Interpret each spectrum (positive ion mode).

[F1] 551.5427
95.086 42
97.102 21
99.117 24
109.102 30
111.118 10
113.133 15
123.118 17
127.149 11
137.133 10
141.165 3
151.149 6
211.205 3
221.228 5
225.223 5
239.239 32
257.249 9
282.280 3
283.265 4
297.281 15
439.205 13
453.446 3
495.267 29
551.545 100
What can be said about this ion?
Tentative composition C36H71O3+. This ion alone may not settle the call. Eluted at 24.9 min.
Assigned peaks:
- 95.086 = C7H11+
- 97.102 = C7H13+
- 99.117 = C7H15+
- 109.102 = C8H13+
- 111.118 = C8H15+
- 113.133 = C8H17+
- 123.118 = C9H15+
- 127.149 = C9H19+
- 137.133 = C10H17+
- 141.165 = C10H21+
- 151.149 = C11H19+
- 221.228 = C16H29+
- 225.223 = C15H29O+
- 239.239 = C16H31O+
- 257.249 = C16H33O2+
- 283.265 = C18H35O2+
- 297.281 = C19H37O2+
- 551.545 = C36H71O3+ (precursor)

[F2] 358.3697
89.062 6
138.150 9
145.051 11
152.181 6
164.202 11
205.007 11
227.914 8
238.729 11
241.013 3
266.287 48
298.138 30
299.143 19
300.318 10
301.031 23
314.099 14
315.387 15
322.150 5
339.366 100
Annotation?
Tentative composition C22H48NO2+. Some main peaks are unassigned, so the spectrum may be mixed. Eluted at 24.9 min.

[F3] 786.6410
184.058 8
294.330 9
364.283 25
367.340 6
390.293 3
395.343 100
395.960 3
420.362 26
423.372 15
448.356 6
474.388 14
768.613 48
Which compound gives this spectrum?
A weak lead: PE 40:0, C45H90NO8P, [M+H-H2O]+. Eluted at 24.9 min.
Assigned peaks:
- 420.362 = C23H51NO3P+
- 448.356 = C24H51NO4P+

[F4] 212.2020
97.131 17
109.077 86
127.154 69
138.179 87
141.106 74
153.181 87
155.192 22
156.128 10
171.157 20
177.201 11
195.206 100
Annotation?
Tentative composition C13H26NO+. Some main peaks are unassigned, so the spectrum may be mixed. Eluted at 25.0 min.

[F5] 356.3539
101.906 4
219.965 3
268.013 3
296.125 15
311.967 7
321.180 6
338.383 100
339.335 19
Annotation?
Tentative composition C22H46NO2+. Some main peaks are unassigned, so the spectrum may be mixed. Eluted at 25.0 min.

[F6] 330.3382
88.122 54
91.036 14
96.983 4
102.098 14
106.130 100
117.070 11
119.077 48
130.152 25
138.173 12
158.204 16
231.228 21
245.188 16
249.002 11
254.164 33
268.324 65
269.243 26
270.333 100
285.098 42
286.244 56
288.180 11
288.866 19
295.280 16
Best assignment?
Tentative composition C20H44NO2+. Some main peaks are unassigned, so the spectrum may be mixed. Eluted at 25.1 min.

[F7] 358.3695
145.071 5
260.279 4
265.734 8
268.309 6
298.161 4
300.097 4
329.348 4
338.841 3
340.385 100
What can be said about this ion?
Tentative composition C22H48NO2+. Some main peaks are unassigned, so the spectrum may be mixed. Eluted at 25.1 min.

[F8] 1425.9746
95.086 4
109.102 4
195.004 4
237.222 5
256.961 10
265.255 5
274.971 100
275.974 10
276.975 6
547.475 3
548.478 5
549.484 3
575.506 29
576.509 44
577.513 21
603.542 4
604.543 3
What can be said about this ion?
Tentative composition C77H142NaO17P2+. What was isolated is the M+2 isotope of that ion. Eluted at 25.1 min.

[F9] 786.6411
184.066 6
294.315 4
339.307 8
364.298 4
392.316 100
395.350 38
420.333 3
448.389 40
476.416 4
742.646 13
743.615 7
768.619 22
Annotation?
Tentative composition C45H89NO7P+. Eluted at 25.1 min.

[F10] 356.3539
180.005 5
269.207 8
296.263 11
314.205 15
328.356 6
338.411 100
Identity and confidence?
The ion is C22H46NO2+. This scan alone may not settle the call. Some main peaks are unassigned, so the spectrum may be mixed. Eluted at 25.1 min.

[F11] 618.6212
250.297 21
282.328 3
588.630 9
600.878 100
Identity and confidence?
Tentative composition C41H80NO2+. This scan alone may not settle the call. Some main peaks are unassigned, so the spectrum may be mixed. Eluted at 25.1 min.

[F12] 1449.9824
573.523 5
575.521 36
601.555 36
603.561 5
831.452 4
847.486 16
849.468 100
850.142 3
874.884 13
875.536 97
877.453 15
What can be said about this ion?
Tentative composition C79H144NaO17P2+. This ion alone may not settle the call. Some main peaks are unassigned, so the spectrum may be mixed. Eluted at 25.1 min.

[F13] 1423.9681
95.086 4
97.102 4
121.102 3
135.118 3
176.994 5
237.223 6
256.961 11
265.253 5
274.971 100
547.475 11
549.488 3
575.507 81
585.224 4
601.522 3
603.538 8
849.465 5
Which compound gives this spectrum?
A weak lead: CL 68:4, C77H142O17P2, [M+Na]+. Eluted at 25.2 min.
Assigned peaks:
- 95.086 = C7H11+
- 176.994 = C3H7NaO5P+
- 237.223 = C16H29O+
- 256.961 = C3H8NaO8P2+
- 274.971 = C3H10NaO9P2+

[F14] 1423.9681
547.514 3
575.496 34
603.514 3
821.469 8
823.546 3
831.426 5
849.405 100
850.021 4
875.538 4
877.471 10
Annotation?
Tentative composition C77H142NaO17P2+. This scan alone may not settle the call. Some main peaks are unassigned, so the spectrum may be mixed. Eluted at 25.2 min.

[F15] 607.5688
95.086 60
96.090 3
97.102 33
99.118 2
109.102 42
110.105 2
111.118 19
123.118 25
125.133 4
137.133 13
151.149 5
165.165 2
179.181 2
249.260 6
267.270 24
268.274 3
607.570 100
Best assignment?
The ion is C39H75O4+. Eluted at 25.2 min.
Assigned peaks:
- 95.086 = C7H11+
- 97.102 = C7H13+
- 109.102 = C8H13+
- 111.118 = C8H15+
- 123.118 = C9H15+
- 125.133 = C9H17+
- 137.133 = C10H17+
- 151.149 = C11H19+
- 165.165 = C12H21+
- 249.260 = C18H33+
- 267.270 = C18H35O+
- 607.570 = C39H75O4+ (precursor)

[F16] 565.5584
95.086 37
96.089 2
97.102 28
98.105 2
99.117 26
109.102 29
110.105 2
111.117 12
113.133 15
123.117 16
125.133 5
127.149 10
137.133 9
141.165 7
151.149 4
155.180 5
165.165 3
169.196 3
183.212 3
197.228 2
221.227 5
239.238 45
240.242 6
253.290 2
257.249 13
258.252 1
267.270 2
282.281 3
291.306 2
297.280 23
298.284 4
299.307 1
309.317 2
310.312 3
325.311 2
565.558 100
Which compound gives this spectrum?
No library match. Candidate ion formulas, none certain: C37H73O3+ (score 0.89, explains 94%). Top candidate: [M+H]+ of C37H72O3. If C37H73O3+: peaks explained: 309.317 C21H41O+, 297.280 C19H37O2+, 291.306 C21H39+, 257.249 C16H33O2+, 239.238 C16H31O+, 221.227 C16H29+, 197.228 C14H29+, 183.212 C13H27+, 169.196 C12H25+, 165.165 C12H21+, 155.180 C11H23+, 151.149 C11H19+, 141.165 C10H21+, 137.133 C10H17+, 127.149 C9H19+, 125.133 C9H17+, 123.117 C9H15+, 113.133 C8H17+, 111.117 C8H15+, 109.102 C8H13+, 99.117 C7H15+, 97.102 C7H13+, 95.086 C7H11+. Eluted at 25.2 min.

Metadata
Sample origin: Homo sapiens
MS platform: LTQ Orbitrap Velos
Preparation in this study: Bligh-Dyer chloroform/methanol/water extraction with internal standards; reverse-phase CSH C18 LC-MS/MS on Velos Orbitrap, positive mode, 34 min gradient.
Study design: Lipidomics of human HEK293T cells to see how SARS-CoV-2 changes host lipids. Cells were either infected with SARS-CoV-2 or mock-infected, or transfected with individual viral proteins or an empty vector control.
Material: cells
Treatment: viral protein NSP8 plasmid
Time: 48 h
Strain: HEK293T
Project: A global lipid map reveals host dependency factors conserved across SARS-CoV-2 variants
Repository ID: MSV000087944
